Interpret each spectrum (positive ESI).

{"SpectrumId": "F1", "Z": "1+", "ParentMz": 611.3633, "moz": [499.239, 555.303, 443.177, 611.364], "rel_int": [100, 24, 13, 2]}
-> Best ion formula, uncertain: C40H52O3P+. Class: Benzene and substituted derivatives. Estimated probability 0.66. Observed at 16.4 min.
Possible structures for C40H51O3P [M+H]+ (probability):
CC(C)(C)c1ccc(OP(Oc2ccc(-c3ccccc3)cc2)Oc2ccc(C(C)(C)C)cc2C(C)(C)C)c(C(C)(C)C)c1 (in silico), p=10%
other, p=90%
Assigned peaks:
443.177: C28H28O3P+
499.239: C32H36O3P+
555.303: C36H44O3P+ loss of C4H8
611.364: precursor

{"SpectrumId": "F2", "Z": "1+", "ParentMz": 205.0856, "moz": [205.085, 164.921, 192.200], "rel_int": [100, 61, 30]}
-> Best ion formula, uncertain: C12H13O3+. A better scan would help confirm this. Observed at 14.4 min.

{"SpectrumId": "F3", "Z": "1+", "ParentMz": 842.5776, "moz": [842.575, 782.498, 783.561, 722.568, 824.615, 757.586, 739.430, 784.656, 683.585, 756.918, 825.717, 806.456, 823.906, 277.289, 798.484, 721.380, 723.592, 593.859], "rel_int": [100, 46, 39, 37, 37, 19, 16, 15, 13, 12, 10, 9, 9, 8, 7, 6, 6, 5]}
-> Best ion formula, uncertain: C50H76N5O6+. This ion alone may not settle the call. Observed at 14.5 min.

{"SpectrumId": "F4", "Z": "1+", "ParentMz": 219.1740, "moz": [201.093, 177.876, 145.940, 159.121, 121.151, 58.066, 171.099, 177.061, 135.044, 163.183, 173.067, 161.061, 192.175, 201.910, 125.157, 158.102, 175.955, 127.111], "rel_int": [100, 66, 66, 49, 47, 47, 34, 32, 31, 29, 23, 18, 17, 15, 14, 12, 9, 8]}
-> Best ion formula, uncertain: C15H23O+. A better scan would help confirm this. Much of the strong signal is not assigned to this ion. Observed at 14.6 min.

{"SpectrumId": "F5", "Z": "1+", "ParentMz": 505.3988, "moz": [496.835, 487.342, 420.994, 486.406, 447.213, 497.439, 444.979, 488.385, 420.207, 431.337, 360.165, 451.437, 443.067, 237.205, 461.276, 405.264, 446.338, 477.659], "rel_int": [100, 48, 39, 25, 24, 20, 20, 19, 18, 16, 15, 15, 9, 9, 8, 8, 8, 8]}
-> Best ion formula, uncertain: C30H53N2O4+. A better scan would help confirm this. Observed at 15.0 min.

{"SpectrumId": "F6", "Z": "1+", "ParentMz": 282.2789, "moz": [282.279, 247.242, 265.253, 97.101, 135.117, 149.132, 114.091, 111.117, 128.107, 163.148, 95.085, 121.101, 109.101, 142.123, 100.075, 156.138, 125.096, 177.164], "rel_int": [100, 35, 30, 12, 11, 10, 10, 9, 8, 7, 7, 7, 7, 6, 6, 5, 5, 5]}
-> Tentatively the lipid FA 18:1 amide (C18H35NO, [M+H]+). Estimated probability 0.61. Observed at 14.7 min.
Assigned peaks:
95.085: C7H11+
97.101: C7H13+
100.075: C5H10NO+
109.101: C8H13+
111.117: C8H15+
114.091: C6H12NO+
121.101: C9H13+
125.096: C8H13O+
128.107: C7H14NO+
135.117: C10H15+
142.123: C8H16NO+
149.132: C11H17+
156.138: C9H18NO+
247.242: C18H31+ loss of H2O + NH3
265.253: C18H33O+ loss of NH3
282.279: precursor

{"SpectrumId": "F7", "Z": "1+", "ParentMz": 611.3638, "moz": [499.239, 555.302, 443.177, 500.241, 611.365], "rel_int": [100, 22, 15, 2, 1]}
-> Best ion formula, uncertain: C40H52O3P+. Class: Benzene and substituted derivatives. Estimated probability 0.66. Observed at 15.7 min.
Possible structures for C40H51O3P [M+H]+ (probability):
CC(C)(C)c1ccc(OP(Oc2ccc(-c3ccccc3)cc2)Oc2ccc(C(C)(C)C)cc2C(C)(C)C)c(C(C)(C)C)c1 (in silico), p=10%
other, p=90%
Assigned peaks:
443.177: C28H28O3P+
499.239: C32H36O3P+
555.302: C36H44O3P+ loss of C4H8
611.365: precursor

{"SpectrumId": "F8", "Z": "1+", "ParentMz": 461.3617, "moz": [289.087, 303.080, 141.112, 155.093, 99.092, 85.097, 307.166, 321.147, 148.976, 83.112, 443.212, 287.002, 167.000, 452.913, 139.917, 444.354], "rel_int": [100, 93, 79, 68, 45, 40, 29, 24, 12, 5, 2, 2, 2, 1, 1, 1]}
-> Ion formula C29H49O4+; adduct and structure open. A better scan would help confirm this. Much of the strong signal is not assigned to this ion. Observed at 16.6 min.

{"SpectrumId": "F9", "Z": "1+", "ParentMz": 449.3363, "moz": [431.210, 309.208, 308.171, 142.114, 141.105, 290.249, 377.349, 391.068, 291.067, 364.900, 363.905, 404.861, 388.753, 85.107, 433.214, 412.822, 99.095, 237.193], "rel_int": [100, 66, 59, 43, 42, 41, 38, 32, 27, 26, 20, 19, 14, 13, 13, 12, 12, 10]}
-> Best ion formula, uncertain: C26H45N2O4+. A better scan would help confirm this. Much of the strong signal is not assigned to this ion. Observed at 14.5 min.

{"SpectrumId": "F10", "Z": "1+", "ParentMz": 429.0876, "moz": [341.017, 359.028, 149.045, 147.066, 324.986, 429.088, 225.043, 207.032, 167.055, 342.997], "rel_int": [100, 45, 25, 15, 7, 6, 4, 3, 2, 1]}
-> Reads as siloxane background ion. Estimated probability 0.95. Observed at 16.2 min.

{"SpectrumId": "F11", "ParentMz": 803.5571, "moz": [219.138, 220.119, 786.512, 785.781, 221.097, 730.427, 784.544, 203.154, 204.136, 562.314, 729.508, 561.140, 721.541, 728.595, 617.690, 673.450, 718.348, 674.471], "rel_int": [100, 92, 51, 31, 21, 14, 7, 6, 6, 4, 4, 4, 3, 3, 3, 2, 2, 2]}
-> Best ion formula, uncertain: C48H73N4O6+. What was isolated is the M+2 isotope of that ion. Estimated probability 0.51. Observed at 14.4 min.

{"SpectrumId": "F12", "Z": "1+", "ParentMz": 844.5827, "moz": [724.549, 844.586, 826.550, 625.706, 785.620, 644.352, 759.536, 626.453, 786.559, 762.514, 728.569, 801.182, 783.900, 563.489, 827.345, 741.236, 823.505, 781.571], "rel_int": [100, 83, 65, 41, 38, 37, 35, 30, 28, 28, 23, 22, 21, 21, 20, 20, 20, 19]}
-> Best ion formula, uncertain: C49H83NO8P+. A better scan would help confirm this. Observed at 14.4 min.

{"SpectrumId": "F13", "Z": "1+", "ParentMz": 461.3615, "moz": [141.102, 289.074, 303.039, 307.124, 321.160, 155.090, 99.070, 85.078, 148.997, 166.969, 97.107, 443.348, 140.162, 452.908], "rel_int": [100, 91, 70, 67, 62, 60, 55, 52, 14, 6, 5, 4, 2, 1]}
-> Ion formula C29H49O4+; adduct and structure open. A better scan would help confirm this. Much of the strong signal is not assigned to this ion. Observed at 15.9 min.

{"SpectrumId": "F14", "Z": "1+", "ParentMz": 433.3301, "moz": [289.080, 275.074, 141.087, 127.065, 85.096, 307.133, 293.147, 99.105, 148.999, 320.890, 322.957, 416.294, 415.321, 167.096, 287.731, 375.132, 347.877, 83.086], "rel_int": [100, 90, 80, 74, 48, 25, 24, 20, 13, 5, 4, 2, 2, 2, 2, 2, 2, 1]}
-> Best ion formula, uncertain: C27H45O4+. A better scan would help confirm this. Much of the strong signal is not assigned to this ion. Observed at 14.4 min.

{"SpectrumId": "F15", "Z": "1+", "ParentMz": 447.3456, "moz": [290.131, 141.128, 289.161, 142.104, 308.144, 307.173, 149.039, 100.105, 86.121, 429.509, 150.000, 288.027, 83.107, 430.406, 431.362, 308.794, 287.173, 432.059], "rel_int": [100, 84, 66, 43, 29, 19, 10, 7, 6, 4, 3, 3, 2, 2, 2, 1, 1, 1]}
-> Best ion formula, uncertain: C28H47O4+. A better scan would help confirm this. Much of the strong signal is not assigned to this ion. Observed at 16.8 min.

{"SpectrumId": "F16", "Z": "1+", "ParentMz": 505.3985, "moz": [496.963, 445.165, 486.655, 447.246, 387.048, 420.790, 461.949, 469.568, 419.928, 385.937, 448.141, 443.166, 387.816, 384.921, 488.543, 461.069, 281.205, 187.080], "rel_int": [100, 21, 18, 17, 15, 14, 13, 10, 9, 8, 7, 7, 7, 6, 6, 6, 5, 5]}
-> Reads as siloxane background ion. A better scan would help confirm this. Estimated probability 0.93. Observed at 15.4 min.

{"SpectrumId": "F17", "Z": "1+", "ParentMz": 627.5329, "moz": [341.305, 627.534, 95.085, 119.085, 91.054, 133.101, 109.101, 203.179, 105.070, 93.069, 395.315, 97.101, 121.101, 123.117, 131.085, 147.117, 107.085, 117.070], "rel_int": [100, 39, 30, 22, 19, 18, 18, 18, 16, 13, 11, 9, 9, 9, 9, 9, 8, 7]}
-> Best ion formula, uncertain: C41H71O4+. Observed at 17.0 min.
Assigned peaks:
91.054: C7H7+
93.069: C7H9+
95.085: C7H11+
97.101: C7H13+
105.070: C8H9+
107.085: C8H11+
109.101: C8H13+
117.070: C9H9+
119.085: C9H11+
121.101: C9H13+
123.117: C9H15+
131.085: C10H11+
133.101: C10H13+
147.117: C11H15+
203.179: C15H23+
341.305: C21H41O3+
395.315: C24H43O4+
627.534: precursor

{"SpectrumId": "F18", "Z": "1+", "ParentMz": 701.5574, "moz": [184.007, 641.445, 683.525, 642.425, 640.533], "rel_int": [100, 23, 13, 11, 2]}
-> Probably SM 34:2;O2, C39H77N2O6P, as [M+H]+. A better scan would help confirm this. Estimated probability 0.83. Observed at 16.6 min.
Assigned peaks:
683.525: C39H74NO6P+•

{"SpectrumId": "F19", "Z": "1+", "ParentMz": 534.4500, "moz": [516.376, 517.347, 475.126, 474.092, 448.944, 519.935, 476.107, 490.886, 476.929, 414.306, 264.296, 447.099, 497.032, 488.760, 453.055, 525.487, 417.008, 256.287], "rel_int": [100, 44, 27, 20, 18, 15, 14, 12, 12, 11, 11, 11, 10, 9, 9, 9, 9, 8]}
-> Best ion formula, uncertain: C33H60NO4+. A better scan would help confirm this. Much of the strong signal is not assigned to this ion. Observed at 15.3 min.

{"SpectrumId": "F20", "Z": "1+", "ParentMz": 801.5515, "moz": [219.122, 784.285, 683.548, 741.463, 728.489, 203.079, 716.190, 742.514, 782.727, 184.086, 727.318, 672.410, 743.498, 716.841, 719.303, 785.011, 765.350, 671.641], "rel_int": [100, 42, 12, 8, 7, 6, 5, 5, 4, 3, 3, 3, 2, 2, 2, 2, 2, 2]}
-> [M+NH4]+ of C48H69N3O6; a weak lead is Irganox 3114, CC(C)(C)c1cc(Cn2c(=O)n(Cc3cc(C(C)(C)C)c(O)c(C(C)(C)C)c3)c(=O)n(Cc3cc(C(C)(C)C)c(O)c(C(C)(C)C)c3)c2=O)cc(C(C)(C)C)c1O or something close to it. A better scan would help confirm this. Estimated probability 0.67. Observed at 14.5 min.
Possible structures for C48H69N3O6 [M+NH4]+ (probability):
Irganox 3114, CC(C)(C)c1cc(Cn2c(=O)n(Cc3cc(C(C)(C)C)c(O)c(C(C)(C)C)c3)c(=O)n(Cc3cc(C(C)(C)C)c(O)c(C(C)(C)C)c3)c2=O)cc(C(C)(C)C)c1O, p=28%
other, p=72%
Assigned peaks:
219.122: C10H19O5+
728.489: C46H66NO6+ loss of C2H7N3
742.514: C46H68N3O5+ loss of C2H5NO

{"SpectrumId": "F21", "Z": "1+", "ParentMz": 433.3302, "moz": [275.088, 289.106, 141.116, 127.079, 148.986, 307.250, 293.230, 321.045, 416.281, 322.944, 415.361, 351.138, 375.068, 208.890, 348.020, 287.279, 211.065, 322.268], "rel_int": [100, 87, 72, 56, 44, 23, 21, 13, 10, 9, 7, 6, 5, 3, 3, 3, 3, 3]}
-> Best ion formula, uncertain: C27H45O4+. A better scan would help confirm this. Much of the strong signal is not assigned to this ion. Observed at 15.4 min.

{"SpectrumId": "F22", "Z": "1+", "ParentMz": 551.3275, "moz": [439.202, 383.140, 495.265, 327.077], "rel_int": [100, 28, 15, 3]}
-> Likely formula C34H47O4P ([M+H]+, ion C34H48O4P+). Class: Organic phosphoric acids and derivatives. Estimated probability 0.90. Observed at 15.1 min.
Possible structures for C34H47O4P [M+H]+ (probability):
bis(2,4-ditert-butylphenyl) phenyl phosphate, CC(C)(C)c1ccc(OP(=O)(Oc2ccccc2)Oc2ccc(C(C)(C)C)cc2C(C)(C)C)c(C(C)(C)C)c1, p=54%
other, p=46%
Assigned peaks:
383.140: C22H24O4P+
439.202: C26H32O4P+
495.265: C30H40O4P+ loss of C4H8

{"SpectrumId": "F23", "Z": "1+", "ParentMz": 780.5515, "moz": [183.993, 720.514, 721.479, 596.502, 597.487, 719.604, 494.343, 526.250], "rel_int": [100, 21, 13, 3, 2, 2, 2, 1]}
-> Best ion formula, uncertain: C44H79NO8P+. Observed at 16.9 min.

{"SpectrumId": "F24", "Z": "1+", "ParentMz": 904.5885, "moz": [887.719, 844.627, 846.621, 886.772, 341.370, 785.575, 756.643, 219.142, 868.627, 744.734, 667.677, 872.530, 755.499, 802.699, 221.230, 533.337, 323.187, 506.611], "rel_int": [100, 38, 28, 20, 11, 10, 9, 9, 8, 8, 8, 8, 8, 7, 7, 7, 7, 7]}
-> Best ion formula, uncertain: C47H87NO13P+. Much of the strong signal is not assigned to this ion. Observed at 16.9 min.

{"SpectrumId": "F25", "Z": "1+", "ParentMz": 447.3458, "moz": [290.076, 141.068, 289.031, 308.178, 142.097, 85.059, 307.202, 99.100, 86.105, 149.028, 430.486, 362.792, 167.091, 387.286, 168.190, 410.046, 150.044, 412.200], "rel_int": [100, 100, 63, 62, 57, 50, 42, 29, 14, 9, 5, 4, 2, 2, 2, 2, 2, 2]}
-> Best ion formula, uncertain: C28H47O4+. A better scan would help confirm this. Much of the strong signal is not assigned to this ion. Observed at 15.0 min.

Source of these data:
Sample origin: Homo sapiens
Study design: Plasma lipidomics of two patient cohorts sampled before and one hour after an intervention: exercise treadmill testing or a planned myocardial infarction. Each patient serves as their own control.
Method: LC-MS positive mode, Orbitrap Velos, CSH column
Extract: modified Folch chloroform/methanol
Material: plasma
Project: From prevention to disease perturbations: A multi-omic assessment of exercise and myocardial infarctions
